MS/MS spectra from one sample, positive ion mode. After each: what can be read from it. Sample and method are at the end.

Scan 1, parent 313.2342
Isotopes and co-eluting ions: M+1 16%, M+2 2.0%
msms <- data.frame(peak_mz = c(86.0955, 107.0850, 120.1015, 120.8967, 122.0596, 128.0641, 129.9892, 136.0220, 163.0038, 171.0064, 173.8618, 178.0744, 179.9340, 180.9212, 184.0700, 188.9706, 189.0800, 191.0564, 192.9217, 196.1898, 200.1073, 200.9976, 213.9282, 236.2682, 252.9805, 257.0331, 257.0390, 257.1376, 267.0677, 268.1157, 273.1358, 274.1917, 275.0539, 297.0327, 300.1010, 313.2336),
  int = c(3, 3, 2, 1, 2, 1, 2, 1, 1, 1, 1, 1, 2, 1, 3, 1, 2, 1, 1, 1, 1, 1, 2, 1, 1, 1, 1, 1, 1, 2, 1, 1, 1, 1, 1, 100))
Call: Formula: undetermined. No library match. tR 8.8 min. Collision energy 15.

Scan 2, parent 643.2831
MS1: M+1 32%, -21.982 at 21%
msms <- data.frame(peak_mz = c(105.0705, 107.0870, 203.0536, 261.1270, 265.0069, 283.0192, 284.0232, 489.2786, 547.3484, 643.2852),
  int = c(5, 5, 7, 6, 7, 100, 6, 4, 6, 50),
  assignment = c("C8H9+", NA, "C6H12NaO6+", NA, NA, "C6H13NaO9P+", NA, "C28H42O5P+", NA, "C29H49NaO12P+ precursor"))
Call: Probably LPI 20:4, C29H49O12P, as [M+Na]+. tR 7.9 min. Collision energy 15.

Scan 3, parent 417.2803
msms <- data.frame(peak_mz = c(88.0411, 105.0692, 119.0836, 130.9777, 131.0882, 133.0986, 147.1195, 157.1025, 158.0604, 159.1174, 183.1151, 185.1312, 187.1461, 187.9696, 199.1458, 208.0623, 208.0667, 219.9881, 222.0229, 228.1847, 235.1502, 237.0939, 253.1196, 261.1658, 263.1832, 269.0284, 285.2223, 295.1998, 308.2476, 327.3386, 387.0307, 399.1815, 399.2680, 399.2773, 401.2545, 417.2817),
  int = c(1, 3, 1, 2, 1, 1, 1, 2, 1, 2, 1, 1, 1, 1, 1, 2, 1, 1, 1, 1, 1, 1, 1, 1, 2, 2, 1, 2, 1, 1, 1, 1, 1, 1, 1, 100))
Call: Formula: undetermined. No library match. The spectrum may be mixed. tR 7.2 min. Collision energy 15.

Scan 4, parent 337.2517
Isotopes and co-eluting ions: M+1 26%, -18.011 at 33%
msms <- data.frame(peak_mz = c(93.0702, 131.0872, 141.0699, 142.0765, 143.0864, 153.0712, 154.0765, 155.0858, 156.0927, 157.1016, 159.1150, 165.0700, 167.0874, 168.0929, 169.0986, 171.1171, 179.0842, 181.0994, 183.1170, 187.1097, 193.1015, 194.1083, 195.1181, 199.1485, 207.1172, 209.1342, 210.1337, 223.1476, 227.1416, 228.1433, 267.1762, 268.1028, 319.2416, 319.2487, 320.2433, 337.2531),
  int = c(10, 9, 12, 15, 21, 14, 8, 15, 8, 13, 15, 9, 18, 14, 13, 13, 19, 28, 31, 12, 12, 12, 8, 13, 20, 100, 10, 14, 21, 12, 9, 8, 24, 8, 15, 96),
  assignment = c("C7H9+", NA, "C11H9+", NA, "C11H11+", "C12H9+", NA, "C12H11+", NA, "C12H13+", NA, "C13H9+", NA, "C13H12+•", NA, "C13H15+", NA, NA, "C14H15+", NA, "C15H13+", "C15H14+•", "C15H15+", "C15H19+", "C16H15+", "C16H17+", NA, "C17H19+", NA, NA, "C19H23O+", NA, "C24H31+", NA, NA, "C24H33O+ precursor"))
Call: Tentative composition C24H33O+. This scan alone may not settle the call. tR 7.2 min. Collision energy 15.

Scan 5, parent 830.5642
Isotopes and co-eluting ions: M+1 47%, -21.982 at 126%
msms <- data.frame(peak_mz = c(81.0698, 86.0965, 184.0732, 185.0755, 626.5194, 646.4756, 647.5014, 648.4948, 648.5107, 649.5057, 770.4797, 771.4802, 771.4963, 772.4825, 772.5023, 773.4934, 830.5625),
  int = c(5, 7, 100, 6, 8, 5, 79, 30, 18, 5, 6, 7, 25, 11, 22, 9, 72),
  assignment = c("C6H9+", "C5H12N+", NA, NA, NA, "C33H70NNaO7P+", NA, NA, NA, NA, NA, NA, "C43H73NaO8P+", NA, "C43H74NaO8P+•", NA, "C46H82NNaO8P+ precursor"))
Call: Tentative composition C46H82NNaO8P+. This spectrum alone may not be enough to confirm it. tR 9.5 min. Collision energy 15.

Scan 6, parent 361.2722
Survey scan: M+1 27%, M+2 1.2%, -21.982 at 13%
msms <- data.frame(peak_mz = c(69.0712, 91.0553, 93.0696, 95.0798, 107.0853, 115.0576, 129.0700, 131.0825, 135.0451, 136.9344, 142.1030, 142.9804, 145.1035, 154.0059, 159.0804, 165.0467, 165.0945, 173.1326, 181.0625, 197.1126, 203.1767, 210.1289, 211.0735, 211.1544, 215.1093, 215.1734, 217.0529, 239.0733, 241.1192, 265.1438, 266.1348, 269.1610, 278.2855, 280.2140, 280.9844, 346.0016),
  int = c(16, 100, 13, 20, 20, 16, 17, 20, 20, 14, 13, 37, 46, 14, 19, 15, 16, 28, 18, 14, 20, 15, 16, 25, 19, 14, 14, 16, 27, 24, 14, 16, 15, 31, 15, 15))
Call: Tentative composition C23H37O3+. Much of the strong signal is not assigned to this ion. tR 7.9 min. Collision energy 15.

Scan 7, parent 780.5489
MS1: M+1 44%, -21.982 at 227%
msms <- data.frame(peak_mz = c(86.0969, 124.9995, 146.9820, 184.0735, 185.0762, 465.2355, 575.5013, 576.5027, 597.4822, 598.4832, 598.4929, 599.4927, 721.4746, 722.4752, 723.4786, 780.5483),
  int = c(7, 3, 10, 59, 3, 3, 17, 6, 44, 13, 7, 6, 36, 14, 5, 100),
  assignment = c("C5H12N+", NA, "C2H5NaO4P+", NA, NA, NA, NA, NA, NA, NA, "C33H70NNaO4P+", NA, NA, NA, NA, "C42H80NNaO8P+ precursor"))
Call: Tentative composition C42H80NNaO8P+. Likely class: Glycerophospholipids. tR 10.1 min. Collision energy 15.

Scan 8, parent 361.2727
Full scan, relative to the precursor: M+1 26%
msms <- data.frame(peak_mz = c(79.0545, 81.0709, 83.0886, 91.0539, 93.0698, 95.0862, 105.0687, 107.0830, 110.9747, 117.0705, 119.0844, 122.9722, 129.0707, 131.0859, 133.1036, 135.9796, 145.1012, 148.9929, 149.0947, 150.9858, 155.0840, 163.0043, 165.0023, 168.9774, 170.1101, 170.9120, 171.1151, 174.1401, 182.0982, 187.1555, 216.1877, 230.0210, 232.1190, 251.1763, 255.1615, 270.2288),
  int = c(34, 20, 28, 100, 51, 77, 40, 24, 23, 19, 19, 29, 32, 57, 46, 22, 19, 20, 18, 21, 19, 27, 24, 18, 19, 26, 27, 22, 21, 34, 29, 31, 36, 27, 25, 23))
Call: Composition C23H37O3+; not identified further. tR 8.4 min. Collision energy 15.

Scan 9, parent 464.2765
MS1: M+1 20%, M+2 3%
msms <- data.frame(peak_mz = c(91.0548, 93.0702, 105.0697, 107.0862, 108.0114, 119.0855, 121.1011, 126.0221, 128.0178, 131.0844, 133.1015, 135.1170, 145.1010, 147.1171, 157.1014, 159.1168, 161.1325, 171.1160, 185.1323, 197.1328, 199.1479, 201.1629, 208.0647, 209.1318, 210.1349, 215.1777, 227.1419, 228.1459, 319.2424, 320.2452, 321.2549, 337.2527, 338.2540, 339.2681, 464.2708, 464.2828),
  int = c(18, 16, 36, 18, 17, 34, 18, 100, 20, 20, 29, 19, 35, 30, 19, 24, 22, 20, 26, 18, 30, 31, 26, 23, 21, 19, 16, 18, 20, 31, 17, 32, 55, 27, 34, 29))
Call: Formula: undetermined. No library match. tR 7.3 min. Collision energy 15.

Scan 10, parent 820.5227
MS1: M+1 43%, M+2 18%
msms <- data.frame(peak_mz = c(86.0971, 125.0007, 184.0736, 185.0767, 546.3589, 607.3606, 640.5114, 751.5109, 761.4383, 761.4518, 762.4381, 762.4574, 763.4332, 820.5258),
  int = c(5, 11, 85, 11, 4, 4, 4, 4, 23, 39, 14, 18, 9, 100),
  assignment = c("C5H12N+", NA, NA, NA, NA, NA, NA, NA, NA, "C39H72KNaO8P+", NA, NA, NA, "C42H81KNNaO8P+ precursor"))
Call: Tentative composition C42H81KNNaO8P+. This ion alone may not settle the call. tR 9.6 min. Collision energy 15.

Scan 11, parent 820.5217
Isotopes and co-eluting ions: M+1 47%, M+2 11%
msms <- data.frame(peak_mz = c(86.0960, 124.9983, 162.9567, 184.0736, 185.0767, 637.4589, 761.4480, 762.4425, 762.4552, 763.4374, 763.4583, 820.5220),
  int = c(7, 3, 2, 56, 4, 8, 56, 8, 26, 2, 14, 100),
  assignment = c("C5H12N+", NA, NA, NA, NA, NA, "C39H72KNaO8P+", "C38H71KNNaO8P+", NA, NA, NA, "C42H81KNNaO8P+ precursor"))
Call: Tentative composition C42H81KNNaO8P+. This ion alone may not settle the call. tR 9.7 min. Collision energy 15.

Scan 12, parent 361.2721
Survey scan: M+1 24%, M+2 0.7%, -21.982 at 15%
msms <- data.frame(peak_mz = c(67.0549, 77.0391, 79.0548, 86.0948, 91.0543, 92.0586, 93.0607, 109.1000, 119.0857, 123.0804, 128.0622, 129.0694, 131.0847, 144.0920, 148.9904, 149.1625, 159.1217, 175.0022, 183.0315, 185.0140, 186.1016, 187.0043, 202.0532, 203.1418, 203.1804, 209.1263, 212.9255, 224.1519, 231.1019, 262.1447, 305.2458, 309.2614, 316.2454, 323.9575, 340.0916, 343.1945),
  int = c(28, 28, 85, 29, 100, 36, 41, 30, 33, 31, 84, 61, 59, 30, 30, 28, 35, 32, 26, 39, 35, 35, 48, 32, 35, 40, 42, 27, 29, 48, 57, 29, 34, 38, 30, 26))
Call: Formula: undetermined. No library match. tR 8.1 min. Collision energy 15.

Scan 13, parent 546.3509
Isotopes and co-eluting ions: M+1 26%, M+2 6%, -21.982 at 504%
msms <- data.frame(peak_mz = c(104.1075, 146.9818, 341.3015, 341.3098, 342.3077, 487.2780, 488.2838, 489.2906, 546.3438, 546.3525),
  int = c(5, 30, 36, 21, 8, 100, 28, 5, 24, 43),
  assignment = c("C5H14NO+", "C2H5NaO4P+", NA, "C24H39N+•", NA, "C23H45NaO7P+", NA, NA, NA, "C26H54NNaO7P+ precursor"))
Call: A weak lead: LPC 18:0, C26H54NO7P, [M+Na]+. tR 9.4 min. Collision energy 15.

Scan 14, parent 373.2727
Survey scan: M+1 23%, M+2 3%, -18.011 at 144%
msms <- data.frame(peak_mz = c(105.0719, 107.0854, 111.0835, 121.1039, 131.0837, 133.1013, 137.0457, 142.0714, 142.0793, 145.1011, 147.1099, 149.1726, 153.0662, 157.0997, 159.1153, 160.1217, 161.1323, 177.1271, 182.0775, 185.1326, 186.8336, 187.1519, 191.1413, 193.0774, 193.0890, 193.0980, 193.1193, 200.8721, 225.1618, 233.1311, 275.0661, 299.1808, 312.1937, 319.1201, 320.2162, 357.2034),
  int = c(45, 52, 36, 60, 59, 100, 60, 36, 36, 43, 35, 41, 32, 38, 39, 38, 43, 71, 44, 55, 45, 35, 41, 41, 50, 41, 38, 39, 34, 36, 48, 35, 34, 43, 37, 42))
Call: Tentative composition C24H37O3+. tR 7.3 min. Collision energy 15.

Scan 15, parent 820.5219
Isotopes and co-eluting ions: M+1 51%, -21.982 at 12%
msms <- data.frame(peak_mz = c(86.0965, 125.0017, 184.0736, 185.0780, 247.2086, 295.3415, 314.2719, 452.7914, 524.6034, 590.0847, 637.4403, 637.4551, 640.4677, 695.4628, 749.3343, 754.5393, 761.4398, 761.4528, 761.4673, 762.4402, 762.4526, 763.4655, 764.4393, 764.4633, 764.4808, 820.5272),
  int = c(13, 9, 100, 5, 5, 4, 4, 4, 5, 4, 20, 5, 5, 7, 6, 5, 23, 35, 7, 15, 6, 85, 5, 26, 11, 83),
  assignment = c("C5H12N+", NA, NA, NA, NA, NA, NA, NA, NA, NA, NA, NA, NA, NA, NA, NA, NA, "C39H72KNaO8P+", NA, NA, NA, "C39H74KNaO8P+", NA, "C38H73KNNaO8P+", NA, "C42H81KNNaO8P+ precursor"))
Call: Tentative composition C42H81KNNaO8P+. This ion alone may not settle the call. tR 10.0 min. Collision energy 15.

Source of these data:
Instrument: Waters SYNAPT G2-S
